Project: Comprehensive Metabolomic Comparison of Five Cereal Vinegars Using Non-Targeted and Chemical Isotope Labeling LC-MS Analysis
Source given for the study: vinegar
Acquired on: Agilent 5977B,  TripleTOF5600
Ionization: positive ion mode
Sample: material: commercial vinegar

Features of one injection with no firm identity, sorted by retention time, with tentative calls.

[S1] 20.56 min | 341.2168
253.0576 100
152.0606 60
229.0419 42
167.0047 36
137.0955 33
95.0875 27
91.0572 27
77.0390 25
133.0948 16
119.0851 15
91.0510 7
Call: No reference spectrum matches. No confident formula. Fragments with one fitting formula: 119.0851 C9H11+, 77.0390 C6H5+.

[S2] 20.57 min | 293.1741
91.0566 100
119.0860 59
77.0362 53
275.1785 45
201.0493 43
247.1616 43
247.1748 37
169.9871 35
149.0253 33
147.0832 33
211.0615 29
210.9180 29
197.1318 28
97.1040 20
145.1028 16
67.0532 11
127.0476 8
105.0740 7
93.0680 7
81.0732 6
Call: Peaks explained: 197.1318 C15H17+, 119.0860 C9H11+. Tentative composition C17H25O4+. Some main peaks are unassigned, so the spectrum may be mixed.

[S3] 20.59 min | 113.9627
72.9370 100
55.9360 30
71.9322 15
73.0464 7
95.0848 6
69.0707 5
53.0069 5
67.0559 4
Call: Reads as inorganic or metal-containing ion. Confidence 0.80.

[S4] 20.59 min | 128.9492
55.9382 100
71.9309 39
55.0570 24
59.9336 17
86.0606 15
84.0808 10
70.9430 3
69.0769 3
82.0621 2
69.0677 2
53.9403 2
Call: Reads as inorganic or metal-containing ion. Confidence 0.80.

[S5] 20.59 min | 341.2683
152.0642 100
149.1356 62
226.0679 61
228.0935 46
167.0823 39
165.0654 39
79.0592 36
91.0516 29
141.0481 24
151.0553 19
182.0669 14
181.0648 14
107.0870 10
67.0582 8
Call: Tentative composition C20H37O4+. This scan alone may not settle the call.

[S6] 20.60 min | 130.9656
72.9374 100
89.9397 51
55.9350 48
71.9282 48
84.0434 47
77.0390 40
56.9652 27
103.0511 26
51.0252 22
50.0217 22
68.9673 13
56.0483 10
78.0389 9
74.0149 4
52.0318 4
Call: Reads as inorganic or metal-containing ion. Confidence 0.80.

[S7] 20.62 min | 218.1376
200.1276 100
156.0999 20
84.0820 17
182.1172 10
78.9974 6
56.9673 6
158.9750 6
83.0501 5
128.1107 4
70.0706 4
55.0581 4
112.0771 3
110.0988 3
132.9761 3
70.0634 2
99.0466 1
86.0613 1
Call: Tentative composition C10H20NO4+. This ion alone may not settle the call. Confidence 0.67.

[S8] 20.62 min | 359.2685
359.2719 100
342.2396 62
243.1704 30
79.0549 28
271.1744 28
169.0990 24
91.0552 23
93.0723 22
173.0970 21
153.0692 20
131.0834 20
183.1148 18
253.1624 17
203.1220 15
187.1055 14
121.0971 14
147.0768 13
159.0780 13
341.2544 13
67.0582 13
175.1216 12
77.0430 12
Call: Tentative composition C22H35N2O2+. This ion alone may not settle the call.

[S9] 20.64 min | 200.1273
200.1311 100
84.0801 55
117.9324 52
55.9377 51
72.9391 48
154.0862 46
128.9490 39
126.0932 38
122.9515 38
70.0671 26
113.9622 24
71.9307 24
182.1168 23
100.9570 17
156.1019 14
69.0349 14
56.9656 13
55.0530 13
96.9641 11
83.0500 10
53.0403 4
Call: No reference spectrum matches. No confident formula. Losses from the precursor: H2O to 182.1168, C2H6O to 154.0862. Fragments with one fitting formula: 84.0801 C5H10N+, 83.0500 C5H7O+. Possible markers: 84.0801 (lysine or pipecolate immonium).

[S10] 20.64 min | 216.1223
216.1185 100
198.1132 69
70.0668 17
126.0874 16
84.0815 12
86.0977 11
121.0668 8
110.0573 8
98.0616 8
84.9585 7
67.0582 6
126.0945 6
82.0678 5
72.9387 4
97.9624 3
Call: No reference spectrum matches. Formula candidates: C10H18NO4+ 0.70. The first would be C10H17NO4 as [M+H]+. Assuming C10H18NO4+: assigned ions: 198.1132 C10H16NO3+, 84.0815 C5H10N+. Losses from the precursor: H2O to 198.1132, C5H8O4 to 84.0815.

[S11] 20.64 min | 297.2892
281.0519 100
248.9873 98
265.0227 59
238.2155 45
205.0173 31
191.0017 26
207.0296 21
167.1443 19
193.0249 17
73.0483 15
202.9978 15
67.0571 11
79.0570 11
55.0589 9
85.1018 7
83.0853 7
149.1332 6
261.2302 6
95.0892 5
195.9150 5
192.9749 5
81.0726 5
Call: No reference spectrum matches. No confident formula. Losses from the precursor: C3H9N to 238.2155. Fragments with one fitting formula: 85.1018 C6H13+, 83.0853 C6H11+.

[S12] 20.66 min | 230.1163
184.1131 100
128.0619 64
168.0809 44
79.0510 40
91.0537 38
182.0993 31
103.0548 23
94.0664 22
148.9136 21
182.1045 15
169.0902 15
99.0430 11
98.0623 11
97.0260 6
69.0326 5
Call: Peaks explained: 184.1131 C13H14N+, 168.0809 C12H10N+, 103.0548 C8H7+, 91.0537 C7H7+, 69.0326 C4H5O+. Ion C14H16NO2+, likely [M+H]+ of C14H15NO2; structure open. Confidence 0.87.
Ranked candidates for C14H15NO2 [M+H]+: Ganodine, O=Cc1ccc(CO)n1CCc1ccccc1 30%; 4-(2,5-dimethylpyrrol-1-yl)-3-methylbenzoic acid, Cc1cc(C(=O)O)ccc1-n1c(C)ccc1C 8%; 2-[4-(2,5-dimethylpyrrol-1-yl)phenyl]acetic acid, Cc1ccc(C)n1-c1ccc(CC(=O)O)cc1 6%; not listed 56%

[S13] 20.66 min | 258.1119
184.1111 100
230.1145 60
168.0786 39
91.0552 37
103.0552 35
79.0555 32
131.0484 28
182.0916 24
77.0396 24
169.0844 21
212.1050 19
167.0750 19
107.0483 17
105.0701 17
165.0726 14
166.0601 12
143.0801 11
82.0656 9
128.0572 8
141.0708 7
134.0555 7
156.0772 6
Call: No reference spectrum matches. No confident formula. Fragments with one fitting formula: 141.0708 C11H9+, 105.0701 C8H9+, 103.0552 C8H7+, 91.0552 C7H7+, 82.0656 C5H8N+, 79.0555 C6H7+, 77.0396 C6H5+. Possible markers: 91.0552 (benzyl or tropylium).

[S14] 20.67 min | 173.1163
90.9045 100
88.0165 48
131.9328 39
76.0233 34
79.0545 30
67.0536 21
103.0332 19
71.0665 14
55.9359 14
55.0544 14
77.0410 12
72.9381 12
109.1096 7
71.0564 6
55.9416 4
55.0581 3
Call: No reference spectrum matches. No confident formula. Fragments with one fitting formula: 55.0544 C4H7+.

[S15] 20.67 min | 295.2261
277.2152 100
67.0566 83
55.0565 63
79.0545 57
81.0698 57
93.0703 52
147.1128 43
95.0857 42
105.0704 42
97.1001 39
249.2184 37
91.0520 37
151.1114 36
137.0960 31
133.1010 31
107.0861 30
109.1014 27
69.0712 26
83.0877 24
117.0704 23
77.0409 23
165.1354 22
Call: Ion C18H31O3+, likely [M+H]+ of C18H30O3; structure open. Confidence 0.70.
